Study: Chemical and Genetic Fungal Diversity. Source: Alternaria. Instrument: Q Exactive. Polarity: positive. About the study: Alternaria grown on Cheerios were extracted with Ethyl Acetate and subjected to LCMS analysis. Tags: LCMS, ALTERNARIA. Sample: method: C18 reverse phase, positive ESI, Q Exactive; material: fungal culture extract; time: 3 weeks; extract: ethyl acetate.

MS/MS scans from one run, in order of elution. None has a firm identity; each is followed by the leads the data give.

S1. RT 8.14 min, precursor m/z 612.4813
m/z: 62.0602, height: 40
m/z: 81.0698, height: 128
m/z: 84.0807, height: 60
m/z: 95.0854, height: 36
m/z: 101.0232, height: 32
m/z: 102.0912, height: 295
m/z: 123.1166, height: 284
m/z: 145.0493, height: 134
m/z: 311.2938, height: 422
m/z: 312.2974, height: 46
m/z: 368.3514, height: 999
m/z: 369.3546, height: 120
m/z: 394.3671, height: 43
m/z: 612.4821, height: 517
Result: Ion formula probably C35H66NO7+. Confidence 0.62.
Peak assignments: 62.0602 = C2H8NO+; 81.0698 = C6H9+; 84.0807 = C5H10N+; 102.0912 = C5H12NO+; 123.1166 = C9H15+; 145.0493 = C6H9O4+; 311.2938 = C20H39O2+; 368.3514 = C23H46NO2+; 394.3671 = C25H48NO2+; 612.4821 = C35H66NO7+ precursor
Ranked candidates for C35H65NO7 [M+H]+: 0.20 CCCCCCCCCCCCCCCCCC(=O)OCCN1C(C)(C)CC(OC(=O)CCC(=O)OCCO)CC1(C)C (in silico); 0.80 something else

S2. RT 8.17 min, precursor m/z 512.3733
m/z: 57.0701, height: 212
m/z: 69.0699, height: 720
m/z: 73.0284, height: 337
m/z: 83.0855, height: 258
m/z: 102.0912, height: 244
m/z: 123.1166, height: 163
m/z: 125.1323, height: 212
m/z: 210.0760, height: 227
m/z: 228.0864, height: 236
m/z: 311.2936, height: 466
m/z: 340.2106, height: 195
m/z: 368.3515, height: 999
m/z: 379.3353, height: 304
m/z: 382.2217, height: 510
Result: Ion formula probably C32H50NO4+. A better scan would help confirm this. Confidence 0.82.
Peak assignments: 57.0701 = C4H9+; 69.0699 = C5H9+; 73.0284 = C3H5O2+; 83.0855 = C6H11+; 102.0912 = C5H12NO+; 123.1166 = C9H15+; 125.1323 = C9H17+; 210.0760 = C10H12NO4+; 311.2936 = C20H39O2+; 379.3353 = C28H43+ loss of C4H7NO4
Ranked candidates for C32H49NO4 [M+H]+: 0.18 1-(ergostan-3beta-yl)-aspartate, CC(C)C(C)C=CC(C)C1CCC2C3=CC=C4CC(OC(=O)C(N)CC(=O)O)CCC4(C)C3CCC21C; 0.82 something else

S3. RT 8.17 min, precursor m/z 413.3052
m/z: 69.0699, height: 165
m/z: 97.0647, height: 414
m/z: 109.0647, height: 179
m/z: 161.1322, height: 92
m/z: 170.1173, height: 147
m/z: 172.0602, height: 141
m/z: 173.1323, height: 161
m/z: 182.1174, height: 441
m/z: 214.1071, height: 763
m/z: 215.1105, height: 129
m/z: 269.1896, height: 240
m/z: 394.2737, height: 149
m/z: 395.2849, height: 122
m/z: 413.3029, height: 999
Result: Ion formula probably C27H41O3+.

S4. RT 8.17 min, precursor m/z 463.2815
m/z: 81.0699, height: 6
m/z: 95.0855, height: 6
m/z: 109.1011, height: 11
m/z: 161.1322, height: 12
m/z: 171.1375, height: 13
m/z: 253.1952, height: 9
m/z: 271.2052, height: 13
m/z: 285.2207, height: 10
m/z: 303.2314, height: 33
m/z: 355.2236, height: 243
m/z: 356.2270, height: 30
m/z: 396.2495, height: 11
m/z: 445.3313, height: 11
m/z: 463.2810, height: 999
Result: C28H40NaO4+; most likely C28H40O4 as [M+Na]+. No structure assigned. Confidence 0.81.
Peak assignments: 109.1011 = C8H13+; 161.1322 = C12H17+; 171.1375 = C10H19O2+; 271.2052 = C19H27O+ loss of C9H13NaO3; 285.2207 = C20H29O+ loss of C8H11NaO3; 303.2314 = C20H31O2+ loss of C8H9NaO2; 355.2236 = C21H32NaO3+ loss of C7H8O; 463.2810 = C28H40NaO4+ precursor
Ranked candidates for C28H40O4 [M+Na]+: 0.43 Jiangxienone, CC(C)C(C)C=CC(C)C1CCC2C(=CC(=O)OC3(C)CCC=CC3=O)C(=O)CCC21C; 0.57 something else

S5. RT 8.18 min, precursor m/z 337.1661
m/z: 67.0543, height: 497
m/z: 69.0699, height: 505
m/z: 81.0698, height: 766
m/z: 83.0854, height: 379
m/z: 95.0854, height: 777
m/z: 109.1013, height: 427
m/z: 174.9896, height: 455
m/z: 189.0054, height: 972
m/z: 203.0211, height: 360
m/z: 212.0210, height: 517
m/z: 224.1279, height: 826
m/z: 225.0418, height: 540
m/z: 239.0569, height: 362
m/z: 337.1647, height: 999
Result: Reads as metal adduct ion. Confidence 0.54.

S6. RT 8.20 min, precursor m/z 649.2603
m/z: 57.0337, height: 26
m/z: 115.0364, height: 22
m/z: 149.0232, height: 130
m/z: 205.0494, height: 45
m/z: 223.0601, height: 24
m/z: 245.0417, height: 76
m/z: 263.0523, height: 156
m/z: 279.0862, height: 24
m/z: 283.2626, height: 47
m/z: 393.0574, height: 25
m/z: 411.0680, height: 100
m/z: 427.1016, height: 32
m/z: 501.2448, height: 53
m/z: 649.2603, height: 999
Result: C34H42NaO11+; most likely C34H42O11 as [M+Na]+. No structure assigned. Confidence 0.78.
Peak assignments: 57.0337 = C3H5O+; 115.0364 = C3H8NaO3+; 149.0232 = C8H5O3+; 205.0494 = C11H9O4+; 223.0601 = C11H11O5+; 245.0417 = C11H10NaO5+; 263.0523 = C11H12NaO6+; 279.0862 = C14H15O6+; 283.2626 = C18H35O2+; 393.0574 = C19H14NaO8+; 411.0680 = C19H16NaO9+; 427.1016 = C22H19O9+; 501.2448 = C26H38NaO8+ loss of C8H4O3; 649.2603 = C34H42NaO11+ precursor

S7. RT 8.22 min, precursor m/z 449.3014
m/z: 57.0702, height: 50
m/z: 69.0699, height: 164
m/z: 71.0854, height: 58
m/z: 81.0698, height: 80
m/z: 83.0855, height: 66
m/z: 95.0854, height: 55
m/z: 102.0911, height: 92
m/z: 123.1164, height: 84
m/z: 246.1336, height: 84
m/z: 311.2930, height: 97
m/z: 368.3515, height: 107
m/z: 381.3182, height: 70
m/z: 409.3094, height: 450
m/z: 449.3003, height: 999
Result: C28H42NaO3+; most likely C28H42O3 as [M+Na]+. No structure assigned. Confidence 0.77.
Peak assignments: 57.0702 = C4H9+; 69.0699 = C5H9+; 71.0854 = C5H11+; 81.0698 = C6H9+; 83.0855 = C6H11+; 95.0854 = C7H11+; 123.1164 = C9H15+; 311.2930 = C20H39O2+ loss of C8H3NaO; 409.3094 = C28H41O2+ loss of HNaO; 449.3003 = C28H42NaO3+ precursor

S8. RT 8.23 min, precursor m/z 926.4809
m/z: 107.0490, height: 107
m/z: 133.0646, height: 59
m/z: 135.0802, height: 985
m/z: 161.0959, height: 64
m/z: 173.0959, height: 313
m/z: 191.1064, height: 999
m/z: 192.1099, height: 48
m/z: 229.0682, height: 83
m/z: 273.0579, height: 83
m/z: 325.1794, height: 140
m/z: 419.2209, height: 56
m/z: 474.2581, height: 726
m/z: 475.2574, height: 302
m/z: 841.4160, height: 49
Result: [M+NH4]+ of C57H64O10; best candidate, uncertain: CC(C)(c1ccc(OCC(O)COc2ccc(C(C)(C)c3ccc(OCC4CO4)cc3)cc2)cc1)c1ccc(OCC(O)COc2ccc(C(C)(C)c3ccc(OCC4CO4)cc3)cc2)cc1. Class: Benzene and substituted derivatives. A better scan would help confirm this. Confidence 0.60.
Peak assignments: 107.0490 = C7H7O+; 133.0646 = C9H9O+; 135.0802 = C9H11O+; 161.0959 = C11H13O+; 173.0959 = C12H13O+; 191.1064 = C12H15O2+; 325.1794 = C21H25O3+; 419.2209 = C27H31O4+
Ranked candidates for C57H64O10 [M+NH4]+: 0.60 CC(C)(c1ccc(OCC(O)COc2ccc(C(C)(C)c3ccc(OCC4CO4)cc3)cc2)cc1)c1ccc(OCC(O)COc2ccc(C(C)(C)c3ccc(OCC4CO4)cc3)cc2)cc1; 0.40 something else

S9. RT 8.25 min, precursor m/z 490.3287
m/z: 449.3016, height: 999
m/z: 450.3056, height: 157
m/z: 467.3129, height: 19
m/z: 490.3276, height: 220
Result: Ion formula probably C30H45NNaO3+. This ion alone may not settle the call. Confidence 0.74.
Peak assignments: 449.3016 = C28H42NaO3+ loss of C2H3N; 490.3276 = C30H45NNaO3+ precursor

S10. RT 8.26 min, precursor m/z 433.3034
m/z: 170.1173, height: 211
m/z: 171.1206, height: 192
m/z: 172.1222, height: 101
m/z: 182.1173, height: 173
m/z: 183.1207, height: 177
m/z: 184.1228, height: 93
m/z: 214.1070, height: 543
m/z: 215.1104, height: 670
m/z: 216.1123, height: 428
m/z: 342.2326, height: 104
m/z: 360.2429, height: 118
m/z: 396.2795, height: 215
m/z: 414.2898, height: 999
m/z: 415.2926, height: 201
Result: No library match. No formula scored well. By mass alone: 170.1173 C9H16NO2+.

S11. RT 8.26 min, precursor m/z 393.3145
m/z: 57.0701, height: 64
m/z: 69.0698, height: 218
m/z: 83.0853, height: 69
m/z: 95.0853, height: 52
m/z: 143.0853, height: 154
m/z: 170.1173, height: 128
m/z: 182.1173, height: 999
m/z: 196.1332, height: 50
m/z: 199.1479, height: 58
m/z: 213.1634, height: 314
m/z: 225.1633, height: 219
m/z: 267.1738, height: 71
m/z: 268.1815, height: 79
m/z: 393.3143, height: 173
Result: Ion formula probably C28H41O+. A better scan would help confirm this. Some main peaks are unassigned, so the spectrum may be mixed.

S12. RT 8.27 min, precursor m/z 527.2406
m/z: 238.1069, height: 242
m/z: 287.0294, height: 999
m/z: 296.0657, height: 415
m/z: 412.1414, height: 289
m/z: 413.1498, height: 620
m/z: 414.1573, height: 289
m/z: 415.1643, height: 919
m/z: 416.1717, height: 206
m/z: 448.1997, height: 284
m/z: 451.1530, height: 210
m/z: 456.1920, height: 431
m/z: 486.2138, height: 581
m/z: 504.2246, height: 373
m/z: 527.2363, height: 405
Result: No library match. No formula scored well.

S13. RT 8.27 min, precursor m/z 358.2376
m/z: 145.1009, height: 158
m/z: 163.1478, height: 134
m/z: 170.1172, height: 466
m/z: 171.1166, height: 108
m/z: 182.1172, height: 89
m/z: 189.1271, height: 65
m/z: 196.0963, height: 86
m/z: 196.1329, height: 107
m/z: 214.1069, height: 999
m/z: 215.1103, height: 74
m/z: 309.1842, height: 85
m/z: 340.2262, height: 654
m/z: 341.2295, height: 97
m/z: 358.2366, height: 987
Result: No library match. No formula scored well. Losses from the precursor: H2O to 340.2262. By mass alone: 171.1166 C13H15+, 170.1172 C9H16NO2+, 163.1478 C12H19+, 145.1009 C11H13+.

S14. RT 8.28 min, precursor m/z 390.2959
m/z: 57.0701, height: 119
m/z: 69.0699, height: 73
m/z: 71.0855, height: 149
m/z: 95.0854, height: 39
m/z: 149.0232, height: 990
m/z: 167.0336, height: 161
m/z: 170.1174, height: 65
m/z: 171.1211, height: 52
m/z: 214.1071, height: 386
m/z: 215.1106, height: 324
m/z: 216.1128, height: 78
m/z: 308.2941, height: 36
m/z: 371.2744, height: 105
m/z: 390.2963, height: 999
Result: Ion formula probably C22H41NNaO3+.

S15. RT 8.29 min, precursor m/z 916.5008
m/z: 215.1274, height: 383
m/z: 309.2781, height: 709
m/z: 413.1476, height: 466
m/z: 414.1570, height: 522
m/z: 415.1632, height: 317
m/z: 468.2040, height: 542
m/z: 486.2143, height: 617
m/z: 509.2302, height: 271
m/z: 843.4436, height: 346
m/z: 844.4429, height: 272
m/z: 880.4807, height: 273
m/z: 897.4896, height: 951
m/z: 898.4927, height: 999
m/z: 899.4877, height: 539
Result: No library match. No formula scored well. Losses from the precursor: H2O to 898.4927, 2 H2O to 880.4807.
